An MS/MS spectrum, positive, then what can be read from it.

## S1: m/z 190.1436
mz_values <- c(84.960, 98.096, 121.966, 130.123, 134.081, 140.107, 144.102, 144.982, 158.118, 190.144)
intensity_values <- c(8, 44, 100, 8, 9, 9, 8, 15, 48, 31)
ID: Ion C9H20NO3+, likely [M+H]+ of C9H19NO3; structure open. Observed at 0.4 min.

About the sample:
Organism: Tunicata
Mass spectrometer: Q Exactive
Preparation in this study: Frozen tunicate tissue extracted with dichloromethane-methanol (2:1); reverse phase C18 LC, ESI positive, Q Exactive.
Material: tunicate tissue
Method: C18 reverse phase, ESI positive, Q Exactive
Strain: Didemnum sp - Orange
Extract: dichloromethane-methanol (2:1)
Dataset: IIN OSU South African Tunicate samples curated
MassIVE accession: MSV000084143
